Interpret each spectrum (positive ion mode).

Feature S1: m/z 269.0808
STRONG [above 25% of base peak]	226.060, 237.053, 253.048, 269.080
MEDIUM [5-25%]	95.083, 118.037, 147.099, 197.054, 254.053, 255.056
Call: Tentatively Formononetin, COc1ccc(-c2coc3cc(O)ccc3c2=O)cc1 or a related isomer (C16H12O4, [M+H]+). It comes off at 6.1 min.

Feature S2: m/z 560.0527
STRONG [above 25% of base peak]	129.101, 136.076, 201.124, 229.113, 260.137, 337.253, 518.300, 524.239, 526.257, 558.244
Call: No formula scored well. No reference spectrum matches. It comes off at 6.4 min.

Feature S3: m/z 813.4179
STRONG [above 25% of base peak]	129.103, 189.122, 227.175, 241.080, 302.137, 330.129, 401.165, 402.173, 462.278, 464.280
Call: No formula scored well. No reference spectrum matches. It comes off at 6.6 min.

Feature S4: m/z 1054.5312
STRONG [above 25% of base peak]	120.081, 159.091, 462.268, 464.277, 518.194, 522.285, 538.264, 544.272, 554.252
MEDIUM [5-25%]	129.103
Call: No formula scored well. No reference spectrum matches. It comes off at 6.7 min.

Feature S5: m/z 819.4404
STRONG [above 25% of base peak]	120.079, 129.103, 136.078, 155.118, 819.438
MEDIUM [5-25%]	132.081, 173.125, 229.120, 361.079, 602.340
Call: By mass alone: 132.081 C9H10N+. No formula scored well. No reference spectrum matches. It comes off at 7.1 min.

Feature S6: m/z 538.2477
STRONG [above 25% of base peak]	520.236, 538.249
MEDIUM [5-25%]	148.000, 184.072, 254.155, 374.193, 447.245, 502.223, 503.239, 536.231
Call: Precursor loses H2O to 520.236. No formula scored well. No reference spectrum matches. It comes off at 7.2 min.

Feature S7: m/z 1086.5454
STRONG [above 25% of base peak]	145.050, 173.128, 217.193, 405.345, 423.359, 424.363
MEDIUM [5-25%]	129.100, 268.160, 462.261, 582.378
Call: Tentative composition C54H85O22+. What was isolated is the M+1 isotope of that ion. It comes off at 7.3 min.

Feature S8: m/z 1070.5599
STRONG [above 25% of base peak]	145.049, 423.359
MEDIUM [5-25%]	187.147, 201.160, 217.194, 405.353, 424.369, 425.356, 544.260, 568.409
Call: Tentative composition C53H84NO21+. This scan alone may not settle the call. Confidence 0.74. It comes off at 7.5 min.
Peaks: 423.359 = C30H47O+; 217.194 = C16H25+; 187.147 = C14H19+; 145.049 = C6H9O4+

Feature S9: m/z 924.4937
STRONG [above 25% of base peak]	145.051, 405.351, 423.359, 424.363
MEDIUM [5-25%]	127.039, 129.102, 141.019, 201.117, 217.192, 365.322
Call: No formula scored well. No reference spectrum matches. It comes off at 7.5 min.

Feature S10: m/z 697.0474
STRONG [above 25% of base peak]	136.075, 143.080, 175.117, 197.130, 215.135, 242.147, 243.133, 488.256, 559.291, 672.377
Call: No formula scored well. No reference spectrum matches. It comes off at 7.5 min.

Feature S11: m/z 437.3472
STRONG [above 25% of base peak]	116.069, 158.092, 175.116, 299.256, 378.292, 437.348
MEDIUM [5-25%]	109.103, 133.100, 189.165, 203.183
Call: Ion C24H45N4O3+, likely [M+H]+ of C24H44N4O3; structure open. Likely class: Carboxylic acids and derivatives. Confidence 0.79. It comes off at 8.2 min.
Peaks: 437.348 = precursor; 299.256 = C18H35O3+; 158.092 = C6H12N3O2+; 133.100 = C10H13+; 116.069 = C5H10NO2+

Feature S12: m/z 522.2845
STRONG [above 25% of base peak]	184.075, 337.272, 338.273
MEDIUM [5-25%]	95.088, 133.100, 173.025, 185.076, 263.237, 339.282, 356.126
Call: Tentative composition C24H45NO9P+. This scan alone may not settle the call. Confidence 0.76. It comes off at 8.3 min.
Peaks: 337.272 = C21H37O3+; 263.237 = C18H31O+; 133.100 = C10H13+

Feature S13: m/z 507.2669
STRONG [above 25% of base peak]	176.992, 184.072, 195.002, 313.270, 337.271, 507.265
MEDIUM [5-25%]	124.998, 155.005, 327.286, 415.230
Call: Candidate ion formulas, none certain: C24H40N2NaO8+ (85% of fragment height). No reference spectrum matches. It comes off at 9.0 min.

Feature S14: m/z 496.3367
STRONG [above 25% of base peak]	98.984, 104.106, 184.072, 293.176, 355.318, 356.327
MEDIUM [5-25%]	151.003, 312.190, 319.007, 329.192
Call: Tentative composition C24H51NO7P+. Likely class: Glycerophospholipids. This scan alone may not settle the call. Confidence 0.76. It comes off at 9.7 min.
Peaks: 355.318 = C22H43O3+; 184.072 = C5H15NO4P+; 104.106 = C5H14NO+; 98.984 = H4O4P+

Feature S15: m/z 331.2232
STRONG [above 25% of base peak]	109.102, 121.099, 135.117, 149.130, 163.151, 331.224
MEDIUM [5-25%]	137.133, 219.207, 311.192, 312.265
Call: By mass alone: 137.133 C10H17+, 135.117 C10H15+, 109.102 C8H13+. Candidate ion formulas, none certain: C19H32NaO3+ (61% of fragment height). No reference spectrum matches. It comes off at 9.7 min.

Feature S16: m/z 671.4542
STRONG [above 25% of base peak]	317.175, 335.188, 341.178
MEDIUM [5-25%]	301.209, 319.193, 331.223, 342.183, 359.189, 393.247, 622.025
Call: No formula scored well. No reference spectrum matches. It comes off at 10.5 min.

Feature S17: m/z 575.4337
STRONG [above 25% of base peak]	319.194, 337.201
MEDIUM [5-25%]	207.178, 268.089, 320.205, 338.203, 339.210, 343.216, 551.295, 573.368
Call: Tentative composition C35H59O6+. This scan alone may not settle the call. Much of the strong signal is not assigned to this ion. It comes off at 11.3 min.

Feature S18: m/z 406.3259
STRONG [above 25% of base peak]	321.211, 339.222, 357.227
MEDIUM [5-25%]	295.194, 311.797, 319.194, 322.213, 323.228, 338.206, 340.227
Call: No formula scored well. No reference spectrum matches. It comes off at 11.6 min.

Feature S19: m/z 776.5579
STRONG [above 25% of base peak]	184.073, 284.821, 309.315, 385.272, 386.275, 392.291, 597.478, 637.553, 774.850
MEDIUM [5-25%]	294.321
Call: A weak lead: PE O-40:7, C45H78NO7P, [M+H]+. Confidence 0.59. It comes off at 13.6 min.
Peaks: 637.553 = C43H73O3+; 309.315 = C21H41O+; 184.073 = C5H15NO4P+

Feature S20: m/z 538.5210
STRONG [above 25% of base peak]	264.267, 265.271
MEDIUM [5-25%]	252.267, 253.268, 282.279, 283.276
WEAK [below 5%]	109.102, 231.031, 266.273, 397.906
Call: Probably Cer 34:1;O2, C34H67NO3, as [M+H]+. Confidence 0.75. It comes off at 13.8 min.
Peaks: 282.279 = C18H36NO+; 264.267 = C18H34N+; 252.267 = C17H34N+; 109.102 = C8H13+

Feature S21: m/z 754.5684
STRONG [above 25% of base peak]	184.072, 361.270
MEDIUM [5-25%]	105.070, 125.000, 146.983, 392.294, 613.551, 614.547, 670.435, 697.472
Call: Tentative composition C43H81NO7P+. This scan alone may not settle the call. Confidence 0.62. It comes off at 13.9 min.
Peaks: 614.547 = C40H72NO3+; 613.551 = C41H73O3+; 361.270 = C23H37O3+; 184.072 = C5H15NO4P+; 146.983 = C4H4O4P+; 125.000 = C2H6O4P+; 105.070 = C8H9+

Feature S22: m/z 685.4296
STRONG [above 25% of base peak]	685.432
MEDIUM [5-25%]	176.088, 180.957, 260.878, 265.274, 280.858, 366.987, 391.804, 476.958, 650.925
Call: Tentative composition C42H63NaO4P+. Another ion of the same compound would help confirm this. It comes off at 14.8 min.

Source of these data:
Sample origin: Mus musculus
MS platform: maXis
Preparation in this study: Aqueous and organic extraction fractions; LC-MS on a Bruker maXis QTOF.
Extract: aqueous
Project: Mouse dataset
Tags: Mouse
